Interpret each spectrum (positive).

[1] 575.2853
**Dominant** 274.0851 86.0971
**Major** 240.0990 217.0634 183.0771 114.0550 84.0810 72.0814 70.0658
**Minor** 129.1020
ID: Small ions: 114.0550 C5H8NO2+, 86.0971 C5H12N+, 84.0810 C5H10N+, 72.0814 C4H10N+, 70.0658 C4H8N+. Formula: undetermined. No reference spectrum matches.

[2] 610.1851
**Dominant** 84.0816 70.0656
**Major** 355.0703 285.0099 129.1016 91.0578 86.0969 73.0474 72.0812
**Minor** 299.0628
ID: Likely siloxane background ion.

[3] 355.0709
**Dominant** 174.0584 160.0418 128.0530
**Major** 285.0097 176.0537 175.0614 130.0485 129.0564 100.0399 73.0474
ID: Small ions: 100.0399 C4H6NO2+. Formula: undetermined. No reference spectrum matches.

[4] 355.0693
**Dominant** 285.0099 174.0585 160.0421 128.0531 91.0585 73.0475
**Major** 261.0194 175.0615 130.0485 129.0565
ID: Formula: undetermined. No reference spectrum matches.

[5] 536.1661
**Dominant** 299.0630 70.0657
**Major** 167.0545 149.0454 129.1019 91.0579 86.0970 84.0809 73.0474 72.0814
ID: Small ions: 149.0454 C5H9O5+, 86.0970 C5H12N+, 84.0809 C5H10N+, 72.0814 C4H10N+, 70.0657 C4H8N+. Formula: undetermined. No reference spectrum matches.

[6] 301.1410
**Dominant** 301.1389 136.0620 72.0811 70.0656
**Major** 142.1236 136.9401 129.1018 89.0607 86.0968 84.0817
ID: Small ions: 142.1236 C8H16NO+, 136.0620 C5H6N5+, 89.0607 C4H9O2+, 86.0968 C5H12N+, 72.0811 C4H10N+, 70.0656 C4H8N+. Formula: undetermined. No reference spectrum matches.

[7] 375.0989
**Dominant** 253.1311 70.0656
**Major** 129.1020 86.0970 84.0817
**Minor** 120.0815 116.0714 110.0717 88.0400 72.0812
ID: Tentatively Benzylpenicilloic acid, CC1(C)SC(C(NC(=O)Cc2ccccc2)C(=O)O)NC1C(=O)O (C16H20N2O5S, [M+Na]+). Likely class: Carboxylic acids and derivatives. This ion alone may not settle the call.
Peak assignments: 70.0656 = C4H8N+; 72.0812 = C4H10N+; 84.0817 = C5H10N+; 86.0970 = C5H12N+; 88.0400 = C3H6NO2+; 116.0714 = C5H10NO2+; 120.0815 = C8H10N+; 129.1020 = C6H13N2O+; 253.1311 = C13H19NO4+•

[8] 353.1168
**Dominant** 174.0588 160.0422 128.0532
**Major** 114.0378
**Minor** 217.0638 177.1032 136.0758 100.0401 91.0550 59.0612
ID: Tentatively Benzylpenicilloic acid, CC1(C)SC(C(NC(=O)Cc2ccccc2)C(=O)O)NC1C(=O)O (C16H20N2O5S, [M+H]+). Likely class: Carboxylic acids and derivatives.
Peak assignments: 59.0612 = C2H7N2+; 91.0550 = C7H7+; 100.0401 = C4H6NO2+; 114.0378 = C5H8NS+; 128.0532 = C6H10NS+; 136.0758 = C8H10NO+; 174.0588 = C7H12NO2S+; 177.1032 = C10H13N2O+
Candidates for C16H20N2O5S [M+H]+, with the chance of each: Benzylpenicilloic acid, CC1(C)SC(C(NC(=O)Cc2ccccc2)C(=O)O)NC1C(=O)O: 0.69; CC1(C)C(C(=O)O)N2C(=O)C(NC(=O)Cc3ccccc3)C2[SH]1O: 0.07; not listed: 0.24

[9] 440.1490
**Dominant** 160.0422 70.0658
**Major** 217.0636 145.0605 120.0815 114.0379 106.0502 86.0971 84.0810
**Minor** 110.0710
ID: Small ions: 120.0815 C8H10N+, 106.0502 C3H8NO3+, 86.0971 C5H12N+, 84.0810 C5H10N+, 70.0658 C4H8N+. Formula: undetermined. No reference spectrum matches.

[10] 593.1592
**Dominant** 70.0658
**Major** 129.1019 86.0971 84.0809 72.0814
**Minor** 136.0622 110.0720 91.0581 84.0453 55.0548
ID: Small ions: 136.0622 C5H6N5+, 110.0720 C5H8N3+, 86.0971 C5H12N+, 84.0809 C5H10N+, 84.0453 C4H6NO+, 72.0814 C4H10N+, 70.0658 C4H8N+, 55.0548 C4H7+. Formula: undetermined. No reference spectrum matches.

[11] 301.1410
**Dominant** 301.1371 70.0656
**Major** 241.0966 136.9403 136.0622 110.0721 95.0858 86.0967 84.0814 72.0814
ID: Small ions: 136.0622 C5H6N5+, 110.0721 C5H8N3+, 95.0858 C7H11+, 86.0967 C5H12N+, 84.0814 C5H10N+, 72.0814 C4H10N+, 70.0656 C4H8N+. Formula: undetermined. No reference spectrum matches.

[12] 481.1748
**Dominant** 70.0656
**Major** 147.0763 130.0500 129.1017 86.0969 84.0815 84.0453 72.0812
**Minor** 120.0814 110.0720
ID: Small ions: 130.0500 C5H8NO3+, 120.0814 C8H10N+, 110.0720 C5H8N3+, 86.0969 C5H12N+, 84.0815 C5H10N+, 84.0453 C4H6NO+, 72.0812 C4H10N+, 70.0656 C4H8N+. Formula: undetermined. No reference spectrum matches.

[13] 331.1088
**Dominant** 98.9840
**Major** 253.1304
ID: [M+Na]+ of C15H20N2O3S, probably benzylpenilloic acid, CC1(C)SC(CNC(=O)Cc2ccccc2)NC1C(=O)O. Likely class: Carboxylic acids and derivatives. This ion alone may not settle the call.

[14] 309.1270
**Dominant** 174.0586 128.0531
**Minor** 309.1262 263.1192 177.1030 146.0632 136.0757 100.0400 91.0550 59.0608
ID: [M+H]+ of C15H20N2O3S, probably benzylpenilloic acid, CC1(C)SC(CNC(=O)Cc2ccccc2)NC1C(=O)O. Likely class: Carboxylic acids and derivatives.
Peak assignments: 59.0608 = C2H7N2+; 91.0550 = C7H7+ benzyl/tropylium; 100.0400 = C4H6NO2+; 128.0531 = C6H10NS+; 136.0757 = C8H10NO+; 146.0632 = C6H12NOS+; 174.0586 = C7H12NO2S+; 177.1030 = C10H13N2O+; 309.1262 = C15H21N2O3S+ precursor
Candidates for C15H20N2O3S [M+H]+, with the chance of each: benzylpenilloic acid, CC1(C)SC(CNC(=O)Cc2ccccc2)NC1C(=O)O: 0.78; not listed: 0.22

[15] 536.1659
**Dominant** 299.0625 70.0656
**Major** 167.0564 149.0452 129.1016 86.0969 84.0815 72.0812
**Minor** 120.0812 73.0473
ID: Small ions: 149.0452 C5H9O5+, 120.0812 C8H10N+, 86.0969 C5H12N+, 84.0815 C5H10N+, 72.0812 C4H10N+, 70.0656 C4H8N+. Formula: undetermined. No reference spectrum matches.

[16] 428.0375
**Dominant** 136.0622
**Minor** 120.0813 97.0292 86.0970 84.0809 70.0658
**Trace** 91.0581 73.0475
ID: [M+H]+ of C10H15N5O10P2; probably Adenosine 5'-diphosphate, Nc1ncnc2c1ncn2C1OC(COP(=O)(O)OP(=O)(O)O)C(O)C1O or a near isomer. Likely class: Purine nucleotides.
Peak assignments: 70.0658 = C4H8N+; 84.0809 = C5H10N+; 86.0970 = C5H12N+; 97.0292 = C5H5O2+; 120.0813 = C8H10N+; 136.0622 = C5H6N5+
Candidates for C10H15N5O10P2 [M+H]+, with the chance of each: Adenosine 5'-diphosphate, Nc1ncnc2c1ncn2C1OC(COP(=O)(O)OP(=O)(O)O)C(O)C1O: 0.36; Adenosine 3',5'-diphosphate, Nc1ncnc2c1ncn2C1OC(COP(=O)(O)O)C(OP(=O)(O)O)C1O: 0.06; not listed: 0.58

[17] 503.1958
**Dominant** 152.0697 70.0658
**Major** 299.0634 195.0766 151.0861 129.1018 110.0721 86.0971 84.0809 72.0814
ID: Small ions: 110.0721 C5H8N3+, 86.0971 C5H12N+, 84.0809 C5H10N+, 72.0814 C4H10N+, 70.0658 C4H8N+. Formula: undetermined. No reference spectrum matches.

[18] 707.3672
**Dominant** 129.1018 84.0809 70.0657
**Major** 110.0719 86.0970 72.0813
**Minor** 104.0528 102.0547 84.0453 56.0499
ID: Small ions: 110.0719 C5H8N3+, 86.0970 C5H12N+, 84.0809 C5H10N+, 84.0453 C4H6NO+, 72.0813 C4H10N+, 70.0657 C4H8N+, 56.0499 C3H6N+. Formula: undetermined. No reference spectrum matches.

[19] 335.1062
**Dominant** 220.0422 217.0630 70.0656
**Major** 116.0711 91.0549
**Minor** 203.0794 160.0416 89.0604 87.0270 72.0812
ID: Ion formula C16H19N2O4S+; adduct and structure open.

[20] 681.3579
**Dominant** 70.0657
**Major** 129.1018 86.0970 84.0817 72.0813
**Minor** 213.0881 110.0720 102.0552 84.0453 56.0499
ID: Small ions: 110.0720 C5H8N3+, 102.0552 C4H8NO2+, 86.0970 C5H12N+, 84.0817 C5H10N+, 84.0453 C4H6NO+, 72.0813 C4H10N+, 70.0657 C4H8N+, 56.0499 C3H6N+. Formula: undetermined. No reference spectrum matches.

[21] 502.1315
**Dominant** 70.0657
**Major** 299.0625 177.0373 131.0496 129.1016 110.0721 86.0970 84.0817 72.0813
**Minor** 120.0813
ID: Small ions: 120.0813 C8H10N+, 110.0721 C5H8N3+, 86.0970 C5H12N+, 84.0817 C5H10N+, 72.0813 C4H10N+, 70.0657 C4H8N+. Formula: undetermined. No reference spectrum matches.

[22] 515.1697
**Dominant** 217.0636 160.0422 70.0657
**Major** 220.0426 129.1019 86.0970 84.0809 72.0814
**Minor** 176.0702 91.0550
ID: Small ions: 91.0550 C7H7+, 86.0970 C5H12N+, 84.0809 C5H10N+, 72.0814 C4H10N+, 70.0657 C4H8N+. Formula: undetermined. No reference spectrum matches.

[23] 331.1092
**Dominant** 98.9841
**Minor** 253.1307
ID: [M+Na]+ of C15H20N2O3S, probably benzylpenilloic acid, CC1(C)SC(CNC(=O)Cc2ccccc2)NC1C(=O)O. Likely class: Carboxylic acids and derivatives. This ion alone may not settle the call.

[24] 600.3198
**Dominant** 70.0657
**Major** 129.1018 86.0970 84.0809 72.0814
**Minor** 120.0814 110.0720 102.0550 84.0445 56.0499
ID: Small ions: 120.0814 C8H10N+, 110.0720 C5H8N3+, 102.0550 C4H8NO2+, 86.0970 C5H12N+, 84.0809 C5H10N+, 84.0445 C4H6NO+, 72.0814 C4H10N+, 70.0657 C4H8N+, 56.0499 C3H6N+. Formula: undetermined. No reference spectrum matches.

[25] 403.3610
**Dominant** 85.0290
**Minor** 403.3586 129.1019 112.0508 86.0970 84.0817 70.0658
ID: Small ions: 112.0508 C4H6N3O+, 86.0970 C5H12N+, 85.0290 C4H5O2+, 70.0658 C4H8N+. Formula: undetermined. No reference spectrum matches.

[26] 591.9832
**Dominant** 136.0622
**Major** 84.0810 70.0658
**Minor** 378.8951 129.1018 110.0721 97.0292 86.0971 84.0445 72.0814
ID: Small ions: 136.0622 C5H6N5+, 110.0721 C5H8N3+, 97.0292 C5H5O2+, 86.0971 C5H12N+, 84.0810 C5H10N+, 84.0445 C4H6NO+, 72.0814 C4H10N+, 70.0658 C4H8N+. Formula: undetermined. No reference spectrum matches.

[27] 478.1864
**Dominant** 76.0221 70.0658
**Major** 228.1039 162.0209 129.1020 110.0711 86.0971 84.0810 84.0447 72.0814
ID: Small ions: 86.0971 C5H12N+, 84.0810 C5H10N+, 84.0447 C4H6NO+, 72.0814 C4H10N+, 70.0658 C4H8N+. Formula: undetermined. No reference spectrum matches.

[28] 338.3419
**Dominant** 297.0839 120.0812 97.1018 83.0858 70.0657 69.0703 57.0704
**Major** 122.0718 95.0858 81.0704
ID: Ion C22H44NO+, likely [M+H]+ of C22H43NO; structure open.
Peak assignments: 57.0704 = C4H9+; 69.0703 = C5H9+; 70.0657 = C4H8N+; 81.0704 = C6H9+; 83.0858 = C6H11+; 95.0858 = C7H11+; 97.1018 = C7H13+

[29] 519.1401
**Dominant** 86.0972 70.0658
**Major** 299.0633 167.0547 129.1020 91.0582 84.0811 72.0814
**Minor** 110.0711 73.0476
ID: Small ions: 86.0972 C5H12N+, 84.0811 C5H10N+, 72.0814 C4H10N+, 70.0658 C4H8N+. Formula: undetermined. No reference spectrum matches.

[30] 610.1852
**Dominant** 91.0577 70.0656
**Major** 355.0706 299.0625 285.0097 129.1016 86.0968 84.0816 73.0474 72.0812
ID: Likely siloxane background ion.

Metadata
Study organism: Rattus norvegicus
Acquired on: Thermo Q Exactive HF-X Orbitrap
Method: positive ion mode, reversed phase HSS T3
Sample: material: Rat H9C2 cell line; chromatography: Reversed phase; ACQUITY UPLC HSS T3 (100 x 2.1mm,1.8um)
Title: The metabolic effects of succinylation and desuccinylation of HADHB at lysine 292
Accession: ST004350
